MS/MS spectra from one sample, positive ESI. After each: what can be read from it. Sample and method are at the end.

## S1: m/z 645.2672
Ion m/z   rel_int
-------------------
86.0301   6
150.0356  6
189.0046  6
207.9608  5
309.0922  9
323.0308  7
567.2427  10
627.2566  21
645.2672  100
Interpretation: The ion is C36H38N4NaO6+. This ion alone may not settle the call. RT = 9.3 min

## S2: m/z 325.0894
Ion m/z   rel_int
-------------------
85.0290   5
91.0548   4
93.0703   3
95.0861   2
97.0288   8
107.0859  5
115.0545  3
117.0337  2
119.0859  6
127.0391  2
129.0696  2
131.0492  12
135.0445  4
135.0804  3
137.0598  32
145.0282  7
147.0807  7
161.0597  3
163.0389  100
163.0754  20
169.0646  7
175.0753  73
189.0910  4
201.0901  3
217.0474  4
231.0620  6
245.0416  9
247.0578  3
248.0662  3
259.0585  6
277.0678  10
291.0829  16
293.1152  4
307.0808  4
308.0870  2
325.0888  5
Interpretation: Tentative formulas, best first: C13H18NaO8+ 0.59; C19H17O3S+ 0.39. Top candidate: [M+Na]+ of C13H18O8. Under C13H18NaO8+: fragment formulas: 277.0678 C12H14NaO6+, 189.0910 C12H13O2+, 175.0753 C11H11O2+, 169.0646 C12H9O+, 163.0754 C10H11O2+, 163.0389 C9H7O3+, 147.0807 C10H11O+, 145.0282 C9H5O2+, 137.0598 C8H9O2+, 131.0492 C9H7O+, 119.0859 C9H11+, 107.0859 C8H11+, 97.0288 C5H5O2+, 85.0290 C4H5O2+. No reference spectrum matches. RT = 3.5 min

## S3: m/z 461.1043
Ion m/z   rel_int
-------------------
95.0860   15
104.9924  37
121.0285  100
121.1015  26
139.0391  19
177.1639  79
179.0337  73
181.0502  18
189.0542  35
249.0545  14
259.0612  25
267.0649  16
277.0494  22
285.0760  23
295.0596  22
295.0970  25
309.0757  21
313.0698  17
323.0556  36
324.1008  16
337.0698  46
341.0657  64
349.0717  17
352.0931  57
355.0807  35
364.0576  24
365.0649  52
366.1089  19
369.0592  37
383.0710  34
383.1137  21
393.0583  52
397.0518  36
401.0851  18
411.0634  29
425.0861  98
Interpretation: Precursor loses C2H4O2 to 401.0851. Small ions: 139.0391 C7H7O3+, 121.1015 C9H13+, 95.0860 C7H11+. Tentative formulas, best first: C20H22NaO11+ 0.11. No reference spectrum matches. RT = 3.6 min

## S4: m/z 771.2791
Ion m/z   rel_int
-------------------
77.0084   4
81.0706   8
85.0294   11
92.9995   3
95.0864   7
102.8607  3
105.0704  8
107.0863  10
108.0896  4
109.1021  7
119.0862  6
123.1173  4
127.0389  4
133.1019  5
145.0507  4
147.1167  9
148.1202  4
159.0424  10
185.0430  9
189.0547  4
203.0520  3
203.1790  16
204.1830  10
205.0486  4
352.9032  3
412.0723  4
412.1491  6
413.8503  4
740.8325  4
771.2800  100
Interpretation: Small ions: 147.1167 C11H15+, 145.0507 C7H5N4+, 127.0389 C6H7O3+, 123.1173 C9H15+, 119.0862 C9H11+, 105.0704 C8H9+. Formula: undetermined. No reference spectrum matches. RT = 3.6 min

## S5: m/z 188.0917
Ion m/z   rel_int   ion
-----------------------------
82.0657   12        C5H8N+
83.0497   28        C5H7O+
84.0451   16        C4H6NO+
84.0814   2
85.0288   2
85.0654   4
86.0606   2
87.0083   3
96.0818   3
100.0761  38        C5H10NO+ (loss of C3H4O3)
101.0602  19        C5H9O2+ (loss of C3H5NO2)
102.0226  2
102.0554  4
110.0605  14        C6H8NO+ (loss of C2H6O3)
111.0083  2
111.0444  6         C6H7O2+ (loss of C2H7NO2)
114.0553  30        C5H8NO2+ (loss of C3H6O2)
124.0756  5         C7H10NO+ (loss of CH2O2 + H2O)
126.0553  3
128.0708  26        C6H10NO2+ (loss of C2H4O2)
129.0184  55        C5H5O4+ (loss of C3H9N)
129.0548  10        C6H9O3+ (loss of C2H5NO)
142.0499  28        C6H8NO3+ (loss of C2H6O)
142.0864  91        C7H12NO2+ (loss of CH2O2)
142.1225  8
144.1019  2
144.1383  94
146.0812  100       C6H12NO3+ (loss of C2H2O)
152.0705  4
154.0385  2
164.9976  6
165.0134  6
170.0446  9
170.0812  11        C8H12NO3+ (loss of H2O)
170.1174  5
188.0915  56        precursor
Interpretation: Ion C8H14NO4+, likely [M+H]+ of C8H13NO4; structure open. (p = 0.87). RT = 0.8 min.
Candidates for C8H13NO4 [M+H]+, with the chance of each: 5-(acetamidomethyl)oxolane-2-carboxylic acid, CC(=O)NCC1CCC(C(=O)O)O1 (8%) | 6-acetamido-2-oxohexanoic acid, CC(=O)NCCCCC(=O)C(=O)O (4%) | not listed (88%)

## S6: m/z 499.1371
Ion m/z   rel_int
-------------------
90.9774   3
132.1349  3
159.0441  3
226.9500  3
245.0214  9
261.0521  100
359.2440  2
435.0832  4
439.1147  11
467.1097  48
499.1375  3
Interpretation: Tentative formulas, best first: C27H24NaO8+ 0.20. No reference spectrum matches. RT = 5.4 min

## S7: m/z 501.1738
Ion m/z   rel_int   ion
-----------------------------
82.0737   3
82.9805   4
89.9788   4
94.0616   3
191.0706  8         C11H11O3+
197.0210  15        C10H6NaO3+
199.0371  12        C10H8NaO3+
217.0833  24        C11H14NaO3+
229.0474  27        C11H10NaO4+
231.0636  8         C11H12NaO4+
237.0881  5         C14H14NaO2+
263.0885  4         C12H16NaO5+
437.1207  32
469.1474  100       C23H26NaO9+ (loss of CH4O)
501.1753  23        precursor
Interpretation: Ion C24H30NaO10+, likely [M+Na]+ of C24H30O10; structure open. (p = 0.80). RT = 4.5 min

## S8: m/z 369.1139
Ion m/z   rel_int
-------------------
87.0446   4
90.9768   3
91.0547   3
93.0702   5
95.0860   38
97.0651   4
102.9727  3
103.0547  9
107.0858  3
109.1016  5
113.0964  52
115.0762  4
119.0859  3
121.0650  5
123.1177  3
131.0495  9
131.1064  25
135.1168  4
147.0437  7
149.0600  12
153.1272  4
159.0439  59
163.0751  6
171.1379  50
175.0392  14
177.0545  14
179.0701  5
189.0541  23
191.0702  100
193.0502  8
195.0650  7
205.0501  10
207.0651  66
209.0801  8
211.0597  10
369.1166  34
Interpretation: Small ions: 171.1379 C10H19O2+, 131.1064 C7H15O2+, 121.0650 C8H9O+, 113.0964 C7H13O+, 109.1016 C8H13+, 103.0547 C8H7+, 95.0860 C7H11+, 93.0702 C7H9+. Formula: undetermined. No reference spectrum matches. RT = 2.5 min

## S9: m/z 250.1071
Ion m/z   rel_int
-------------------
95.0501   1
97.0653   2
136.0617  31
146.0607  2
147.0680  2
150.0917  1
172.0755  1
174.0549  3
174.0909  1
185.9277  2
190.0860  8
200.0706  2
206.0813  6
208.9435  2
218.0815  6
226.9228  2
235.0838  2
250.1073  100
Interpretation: The ion is C13H16NO4+. This ion alone may not settle the call. RT = 1.0 min

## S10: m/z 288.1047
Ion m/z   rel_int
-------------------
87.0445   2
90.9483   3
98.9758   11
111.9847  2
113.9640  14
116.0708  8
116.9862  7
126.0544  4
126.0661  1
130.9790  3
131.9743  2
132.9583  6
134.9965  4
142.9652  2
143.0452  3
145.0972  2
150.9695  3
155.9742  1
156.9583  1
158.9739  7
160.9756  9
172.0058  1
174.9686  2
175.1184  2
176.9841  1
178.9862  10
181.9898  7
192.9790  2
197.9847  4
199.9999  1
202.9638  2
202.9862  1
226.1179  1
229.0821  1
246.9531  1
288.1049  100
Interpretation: Small ions: 126.0661 C5H8N3O+, 116.0708 C5H10NO2+, 87.0445 C4H7O2+. Formula: undetermined. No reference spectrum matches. RT = 0.8 min

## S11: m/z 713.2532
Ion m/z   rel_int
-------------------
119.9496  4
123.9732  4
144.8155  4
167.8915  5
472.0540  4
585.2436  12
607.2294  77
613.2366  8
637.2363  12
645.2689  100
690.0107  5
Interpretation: Tentative formulas, best first: C34H46N2NaO9S2+ 0.13. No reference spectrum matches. RT = 9.9 min

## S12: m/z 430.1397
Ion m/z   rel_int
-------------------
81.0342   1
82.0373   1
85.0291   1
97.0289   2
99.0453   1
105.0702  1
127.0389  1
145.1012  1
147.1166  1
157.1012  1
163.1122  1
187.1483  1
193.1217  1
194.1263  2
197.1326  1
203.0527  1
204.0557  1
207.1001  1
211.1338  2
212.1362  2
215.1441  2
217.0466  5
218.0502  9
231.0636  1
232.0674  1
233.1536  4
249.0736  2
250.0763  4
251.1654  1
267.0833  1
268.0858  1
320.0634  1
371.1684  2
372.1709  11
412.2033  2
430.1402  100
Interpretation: Tentative composition C17H26NaO11+. What was isolated is the M+1 isotope of that ion. RT = 3.2 min

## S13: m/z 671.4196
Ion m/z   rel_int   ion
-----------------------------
81.0704   1
85.0289   10        C4H5O2+
86.0322   1
95.0859   1
97.0288   3
109.1014  1
117.0337  1
129.0547  3
145.0283  13        C9H5O2+
146.0316  5
177.0545  100       C10H9O3+
178.0578  46
195.0652  2
289.0522  1
293.2835  1
339.1070  9         C16H19O8+
340.1104  10
Interpretation: Tentative composition C32H63O14+. This scan alone may not settle the call. (p = 0.86). RT = 3.8 min

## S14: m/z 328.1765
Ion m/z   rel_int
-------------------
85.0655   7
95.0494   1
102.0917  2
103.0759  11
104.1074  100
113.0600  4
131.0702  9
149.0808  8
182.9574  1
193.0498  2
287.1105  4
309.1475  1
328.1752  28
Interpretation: Small ions: 131.0702 C6H11O3+, 104.1074 C5H14NO+, 103.0759 C5H11O2+, 85.0655 C5H9O+. Formula: undetermined. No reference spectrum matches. RT = 1.1 min

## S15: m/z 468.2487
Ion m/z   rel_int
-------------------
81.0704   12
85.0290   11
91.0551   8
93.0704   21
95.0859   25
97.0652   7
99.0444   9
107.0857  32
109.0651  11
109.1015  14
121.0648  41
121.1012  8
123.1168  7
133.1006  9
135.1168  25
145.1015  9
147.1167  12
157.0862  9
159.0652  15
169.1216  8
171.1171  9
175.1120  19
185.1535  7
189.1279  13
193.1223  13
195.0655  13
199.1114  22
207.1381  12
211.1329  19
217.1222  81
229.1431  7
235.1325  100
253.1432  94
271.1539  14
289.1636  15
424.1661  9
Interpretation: Tentative formulas, best first: C26H34N3O5+ 0.65. Top candidate: [M+H]+ of C26H33N3O5. Under C26H34N3O5+: main product ions: 271.1539 C14H23O5+, 253.1432 C14H21O4+, 235.1325 C14H19O3+, 229.1431 C12H21O4+, 217.1222 C14H17O2+, 211.1329 C12H19O3+, 207.1381 C13H19O2+, 199.1114 C14H15O+, 195.0655 C10H11O4+, 193.1223 C12H17O2+, 189.1279 C13H17O+, 185.1535 C11H21O2+, 175.1120 C12H15O+, 171.1171 C13H15+, 159.0652 C7H11O4+, 157.0862 C8H13O3+, 147.1167 C11H15+, 145.1015 C11H13+, 135.1168 C10H15+, 133.1006 C10H13+, 123.1168 C9H15+, 121.1012 C9H13+, 121.0648 C8H9O+, 109.1015 C8H13+, 109.0651 C7H9O+, 107.0857 C8H11+, 99.0444 C5H7O2+, 97.0652 C6H9O+, 95.0859 C7H11+, 93.0704 C7H9+, 91.0551 C7H7+, 85.0290 C4H5O2+, 81.0704 C6H9+. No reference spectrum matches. RT = 3.4 min

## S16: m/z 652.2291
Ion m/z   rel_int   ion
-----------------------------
77.0423   5
85.0290   90        C4H5O2+
91.0393   5         C3H7O3+
95.0131   6         C5H3O2+
97.0286   28        C5H5O2+
99.0445   88        C5H7O2+
109.0291  7         C6H5O2+
115.0394  6         C5H7O3+
117.0548  100       C5H9O3+
127.0393  45        C6H7O3+
141.0182  72        C6H5O4+
145.0495  97        C6H9O4+
159.0291  11        C6H7O5+
163.0599  28        C6H11O5+
261.0975  11        C11H17O7+
279.1078  17        C11H19O8+
321.0826  17        C12H17O10+
Interpretation: Tentative composition C23H42NO20+. (p = 0.80). RT = 0.9 min.
Candidates for C23H38O20 [M+NH4]+, with the chance of each: CC1OC(OC2C(CO)OC(OC3C(C(=O)O)OC(O)C(O)C3O)C(O)C2O)C(OC2OC(CO)C(O)C2O)C(O)C1O (5%) | CC(=O)OC1C(O)CC(O)(C(=O)O)OC1C(O)C(CO)OC1OC(CO)C(O)C(OC2OC(CO)C(O)C(O)C2O)C1O (3%) | CC1OC(OC2C(CO)OC(O)C(OC3OC(C(=O)O)C(OC4OCC(O)C(O)C4O)C(O)C3O)C2O)C(O)C(O)C1O (3%) | not listed (89%)

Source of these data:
Source: Stachytarpheta cayennensis
Instrument: Q Exactive
Material: plant
Method: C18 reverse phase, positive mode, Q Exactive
Latitude and longitude as deposited: 21.62 N, 158.02 W
Extract: methanol-water (4:1)
Project: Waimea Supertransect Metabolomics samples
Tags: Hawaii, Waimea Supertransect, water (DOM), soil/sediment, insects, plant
